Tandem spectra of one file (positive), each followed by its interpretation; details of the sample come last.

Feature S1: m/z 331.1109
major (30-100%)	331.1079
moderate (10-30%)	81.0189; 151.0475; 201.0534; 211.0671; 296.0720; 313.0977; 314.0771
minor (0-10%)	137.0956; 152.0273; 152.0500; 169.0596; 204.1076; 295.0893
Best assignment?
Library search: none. No formula scored well. Neutral losses: 2 H2O to 295.0893, C6H12O6 to 151.0475. By mass alone: 169.0596 C7H9N2O3+, 152.0500 C11H6N+. Observed at 2365 s.

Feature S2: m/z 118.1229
major (30-100%)	44.0503 [C2H6N+]; 58.0656 [C3H8N+]; 59.0734; 72.0812 [C4H10N+]; 100.1122 [C6H14N+]
moderate (10-30%)	45.0343 [C2H5O+]; 46.0651 [C2H8N+]; 74.0971 [C4H12N+]; 118.1227 [C6H16NO+ (precursor)]
minor (0-10%)	43.0175; 43.0420; 60.0815; 70.0662; 88.0756
What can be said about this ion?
Likely N,N-Diethylethanolamine, CCN(CC)CCO (C6H15NO, [M+H]+). Class: Organonitrogen compounds. Observed at 2365 s.
Ranked candidates for C6H15NO [M+H]+: N,N-Diethylethanolamine, CCN(CC)CCO: 80%; other: 20%

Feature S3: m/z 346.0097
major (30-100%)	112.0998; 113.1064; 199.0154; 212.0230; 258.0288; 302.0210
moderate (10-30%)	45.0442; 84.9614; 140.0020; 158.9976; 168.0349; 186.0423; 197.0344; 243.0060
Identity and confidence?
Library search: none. No formula scored well. By mass alone: 113.1064 C6H13N2+. Observed at 2372 s.

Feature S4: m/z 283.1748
major (30-100%)	45.0341 [C2H5O+]; 89.0602 [C4H9O2+]
moderate (10-30%)	73.0398; 97.0988; 109.0996
minor (0-10%)	76.0217; 111.0440 [C6H7O2+]; 127.0613; 133.0848 [C6H13O3+]; 135.0766; 168.0781; 177.0907; 194.1545; 207.1682
What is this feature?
[M+H]+ of C12H26O7; best candidate, uncertain: Hexaethylene glycol, OCCOCCOCCOCCOCCOCCO. Class: Organooxygen compounds. Observed at 2373 s.
Ranked candidates for C12H26O7 [M+H]+: Hexaethylene glycol, OCCOCCOCCOCCOCCOCCO: 67%; other: 33%

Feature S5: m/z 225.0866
major (30-100%)	68.0495 [C4H6N+]; 81.0337 [C5H5O+]; 88.0770; 106.0673; 116.0480; 130.0490 [C5H8NO3+]; 134.0589 [C8H8NO+]; 136.0758 [C8H10NO+]; 208.0600 [C10H10NO4+]
moderate (10-30%)	84.0447 [C4H6NO+]; 91.0534 [C7H7+]; 102.0550 [C4H8NO2+]; 111.0518; 162.0540 [C9H8NO2+]
Best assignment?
Ion formula probably C10H13N2O4+. Observed at 2374 s.

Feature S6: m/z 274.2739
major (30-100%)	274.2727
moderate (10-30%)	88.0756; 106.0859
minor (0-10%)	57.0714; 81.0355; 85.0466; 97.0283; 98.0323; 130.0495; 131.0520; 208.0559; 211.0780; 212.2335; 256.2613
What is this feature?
[M+H]+ of C16H35NO2; a weak lead is Lauryldiethanolamine, CCCCCCCCCCCCN(CCO)CCO or something close to it. Observed at 2374 s.

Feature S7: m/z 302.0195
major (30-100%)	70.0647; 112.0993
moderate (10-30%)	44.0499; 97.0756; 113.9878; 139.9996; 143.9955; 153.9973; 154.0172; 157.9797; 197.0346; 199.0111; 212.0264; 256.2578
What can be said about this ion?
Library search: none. No formula scored well. By mass alone: 97.0756 C5H9N2+, 70.0647 C4H8N+, 44.0499 C2H6N+. Possible markers: 70.0647 (proline immonium). Observed at 2376 s.

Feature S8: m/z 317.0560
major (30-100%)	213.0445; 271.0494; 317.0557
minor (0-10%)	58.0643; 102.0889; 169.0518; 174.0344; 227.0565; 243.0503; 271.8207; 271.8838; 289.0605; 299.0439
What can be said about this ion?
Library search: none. No formula scored well. Neutral losses: CH2O2 to 271.0494. By mass alone: 58.0643 C3H8N+. Observed at 2382 s.

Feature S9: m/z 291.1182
major (30-100%)	97.0278 [C5H5O2+]; 130.0500 [C5H8NO3+]; 208.0572
moderate (10-30%)	81.0340 [C5H5O+]; 84.0440 [C4H6NO+]; 111.0439 [C6H7O2+]; 114.0534; 148.0753 [C9H10NO+]; 180.0644 [C9H10NO3+]; 192.0633; 225.0844; 238.0710 [C11H12NO5+]; 243.2480; 273.1089 [C11H17N2O6+]
Which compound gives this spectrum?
Likely formula C11H18N2O7 ([M+H]+, ion C11H19N2O7+). Class: Carboxylic acids and derivatives. Observed at 2389 s.
Ranked candidates: Chrysopine, NC(=O)CCC1NCC2(OCC(O)C(O)C2O)OC1=O as [M+H]+: 25%; NC(=O)CCC(NCC(=O)C(O)C(O)C(O)CO)C(=O)O as [M+H-H2O]+: 21%; other: 54%

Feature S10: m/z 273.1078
major (30-100%)	84.0459; 97.0281 [C5H5O2+]; 130.0496 [C5H8NO3+]; 134.0584; 208.0582
moderate (10-30%)	43.0547 [C3H7+]; 81.0329 [C5H5O+]; 96.0429; 102.0536; 111.0431 [C6H7O2+]; 114.0527; 136.0774; 162.0548 [C9H8NO2+]; 180.0636
What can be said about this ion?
Ion formula probably C11H17N2O6+. This scan alone may not settle the call. Observed at 2390 s.

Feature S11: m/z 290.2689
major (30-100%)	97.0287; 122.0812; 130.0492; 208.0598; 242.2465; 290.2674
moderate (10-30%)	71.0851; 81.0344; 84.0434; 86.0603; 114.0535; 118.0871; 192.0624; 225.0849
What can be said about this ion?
Ion formula probably C16H36NO3+. Observed at 2392 s.

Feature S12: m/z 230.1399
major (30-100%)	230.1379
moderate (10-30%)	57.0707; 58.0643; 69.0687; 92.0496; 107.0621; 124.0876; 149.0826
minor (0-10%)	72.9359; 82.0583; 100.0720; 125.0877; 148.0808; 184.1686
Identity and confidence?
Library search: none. No formula scored well. By mass alone: 58.0643 C3H8N+, 57.0707 C4H9+. Observed at 2393 s.

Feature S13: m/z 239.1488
major (30-100%)	45.0339 [C2H5O+]; 89.0593 [C4H9O2+]
moderate (10-30%)	125.1073
minor (0-10%)	43.0535; 45.0661; 83.0858 [C6H11+]; 84.0797; 125.0210; 133.0850 [C6H13O3+]; 164.0691; 211.0523
Which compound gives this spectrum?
[M+H]+ of C10H22O6; probably pentaethylene glycol, OCCOCCOCCOCCOCCO or a near isomer. Class: Organooxygen compounds. Observed at 2394 s.
Ranked candidates for C10H22O6 [M+H]+: pentaethylene glycol, OCCOCCOCCOCCOCCO: 37%; other: 63%

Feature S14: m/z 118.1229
major (30-100%)	44.0500 [C2H6N+]; 58.0656 [C3H8N+]; 59.0732; 72.0809 [C4H10N+]
moderate (10-30%)	45.0339 [C2H5O+]; 74.0965 [C4H12N+]; 100.1121 [C6H14N+]; 118.1215 [C6H16NO+ (precursor)]
minor (0-10%)	46.0651 [C2H8N+]; 90.0922
Annotation?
Likely N,N-Diethylethanolamine, CCN(CC)CCO (C6H15NO, [M+H]+). Class: Organonitrogen compounds. Observed at 2398 s.
Ranked candidates for C6H15NO [M+H]+: N,N-Diethylethanolamine, CCN(CC)CCO: 80%; other: 20%

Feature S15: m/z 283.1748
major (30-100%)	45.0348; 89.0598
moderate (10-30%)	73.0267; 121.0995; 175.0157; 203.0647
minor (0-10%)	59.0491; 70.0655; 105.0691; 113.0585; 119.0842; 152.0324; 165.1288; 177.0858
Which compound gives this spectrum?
The ion is C12H27O7+. This scan alone may not settle the call. Observed at 2406 s.

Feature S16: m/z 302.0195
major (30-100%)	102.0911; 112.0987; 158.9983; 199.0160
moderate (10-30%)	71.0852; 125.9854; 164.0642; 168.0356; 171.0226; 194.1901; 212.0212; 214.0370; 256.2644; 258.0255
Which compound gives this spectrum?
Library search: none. No formula scored well. By mass alone: 71.0852 C5H11+. Observed at 2407 s.

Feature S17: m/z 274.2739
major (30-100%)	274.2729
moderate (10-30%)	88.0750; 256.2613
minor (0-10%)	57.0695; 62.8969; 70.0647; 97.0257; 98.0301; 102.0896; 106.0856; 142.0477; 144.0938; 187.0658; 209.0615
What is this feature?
[M+H]+ of C16H35NO2; a weak lead is Lauryldiethanolamine, CCCCCCCCCCCCN(CCO)CCO or something close to it. Observed at 2410 s.

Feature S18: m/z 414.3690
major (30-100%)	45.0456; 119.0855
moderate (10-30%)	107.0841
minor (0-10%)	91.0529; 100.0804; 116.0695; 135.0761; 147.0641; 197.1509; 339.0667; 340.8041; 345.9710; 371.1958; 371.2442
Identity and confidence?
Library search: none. No formula scored well. By mass alone: 119.0855 C9H11+, 116.0695 C5H10NO2+. Observed at 2411 s.

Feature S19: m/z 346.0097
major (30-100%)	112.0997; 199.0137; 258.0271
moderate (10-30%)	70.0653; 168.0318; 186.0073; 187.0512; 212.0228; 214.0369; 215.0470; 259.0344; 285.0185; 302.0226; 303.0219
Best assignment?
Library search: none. No formula scored well. By mass alone: 70.0653 C4H8N+. Possible markers: 70.0653 (proline immonium). Observed at 2413 s.

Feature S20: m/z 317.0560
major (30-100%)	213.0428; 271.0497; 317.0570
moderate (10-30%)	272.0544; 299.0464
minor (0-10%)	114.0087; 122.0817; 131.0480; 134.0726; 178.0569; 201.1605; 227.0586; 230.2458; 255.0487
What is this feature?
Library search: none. No formula scored well. Neutral losses: CH2O2 to 271.0497. Observed at 2415 s.

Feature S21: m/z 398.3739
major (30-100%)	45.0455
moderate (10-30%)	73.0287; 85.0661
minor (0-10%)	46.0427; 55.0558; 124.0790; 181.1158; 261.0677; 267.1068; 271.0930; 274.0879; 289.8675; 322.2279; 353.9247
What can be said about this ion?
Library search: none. Formula candidates: C23H48N3O2+, score 0.11. By mass alone: 73.0287 C3H5O2+. Observed at 2416 s.

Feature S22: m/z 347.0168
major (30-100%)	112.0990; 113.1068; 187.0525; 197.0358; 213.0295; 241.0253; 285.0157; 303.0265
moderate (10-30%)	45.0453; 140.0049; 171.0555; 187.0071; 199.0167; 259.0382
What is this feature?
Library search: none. No formula scored well. Neutral losses: CO2 to 303.0265. By mass alone: 113.1068 C6H13N2+. Observed at 2420 s.

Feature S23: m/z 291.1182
major (30-100%)	81.0342 [C5H5O+]; 84.0439 [C4H6NO+]; 130.0499 [C5H8NO3+]; 143.0783; 208.0571; 243.2475
moderate (10-30%)	57.0692 [C4H9+]; 109.0532; 162.0528; 176.0680; 179.0779; 194.0783; 245.1096; 273.2171
What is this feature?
Ion formula probably C11H19N2O7+. Class: Carboxylic acids and derivatives. Observed at 2421 s.

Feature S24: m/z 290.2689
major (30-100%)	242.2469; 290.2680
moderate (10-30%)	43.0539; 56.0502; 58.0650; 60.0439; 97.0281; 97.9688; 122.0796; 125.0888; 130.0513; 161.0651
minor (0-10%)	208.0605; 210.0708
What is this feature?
Ion formula probably C16H36NO3+. Observed at 2424 s.

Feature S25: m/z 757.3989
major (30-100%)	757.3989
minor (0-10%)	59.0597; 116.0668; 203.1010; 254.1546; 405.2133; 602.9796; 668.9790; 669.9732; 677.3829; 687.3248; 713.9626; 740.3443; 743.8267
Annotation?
Ion formula probably C35H53N10O9+. Observed at 2425 s.

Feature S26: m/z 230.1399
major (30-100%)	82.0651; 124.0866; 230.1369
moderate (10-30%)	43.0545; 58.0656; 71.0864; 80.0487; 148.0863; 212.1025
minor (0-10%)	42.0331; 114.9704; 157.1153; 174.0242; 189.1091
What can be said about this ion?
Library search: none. Formula candidates: C12H16N5+, score 0.87. If C12H16N5+: fragments: 148.0863 C8H10N3+, 124.0866 C6H10N3+, 82.0651 C5H8N+, 80.0487 C5H6N+, 71.0864 C5H11+, 58.0656 C3H8N+, 43.0545 C3H7+, 42.0331 C2H4N+. Observed at 2427 s.

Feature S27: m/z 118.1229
major (30-100%)	44.0502 [C2H6N+]; 58.0655 [C3H8N+]; 59.0731; 72.0812 [C4H10N+]
moderate (10-30%)	45.0344 [C2H5O+]; 74.0967 [C4H12N+]; 100.1121 [C6H14N+]; 118.1220 [C6H16NO+ (precursor)]
minor (0-10%)	42.0348; 46.0657 [C2H8N+]; 70.0647; 74.0598; 90.0927
Best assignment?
Likely N,N-Diethylethanolamine, CCN(CC)CCO (C6H15NO, [M+H]+). Class: Organonitrogen compounds. Observed at 2429 s.
Ranked candidates for C6H15NO [M+H]+: N,N-Diethylethanolamine, CCN(CC)CCO: 80%; other: 20%

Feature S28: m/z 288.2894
major (30-100%)	73.0289 [C3H5O2+]; 106.0856 [C4H12NO2+]; 288.2905 [C17H38NO2+ (precursor)]
moderate (10-30%)	45.0433; 57.0703 [C4H9+]; 71.0859 [C5H11+]; 84.0816 [C5H10N+]; 123.0812; 167.1534
minor (0-10%)	106.8773; 106.9637; 197.0901; 218.0227
Which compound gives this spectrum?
The ion is C17H38NO2+. Observed at 2437 s.
Ranked candidates for C17H34O2 [M+NH4]+: Methyl hexadecanoate, CCCCCCCCCCCCCCCC(=O)OC: 30%; FA 17:0, CCCCCCCCCCCCCCCCC(=O)O: 17%; other: 53%

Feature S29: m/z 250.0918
major (30-100%)	44.0498 [C2H6N+]; 60.0439 [C2H6NO+]; 84.0434 [C4H6NO+]; 86.0578; 90.0539 [C3H8NO2+]; 97.0281 [C5H5O2+]; 98.9838; 99.0311; 123.0431 [C7H7O2+]; 126.0542 [C6H8NO2+]; 130.0486; 132.0626; 161.0691; 168.0674
What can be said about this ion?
Ion formula probably C9H16NO7+. Observed at 2439 s.

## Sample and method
Sample origin: Homo sapiens
MS platform: 6545 Q-TOF LC/MS
Dose: 8 uL injection
Dataset: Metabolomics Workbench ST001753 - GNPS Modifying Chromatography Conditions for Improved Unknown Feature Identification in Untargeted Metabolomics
Tags: GNPS
Repository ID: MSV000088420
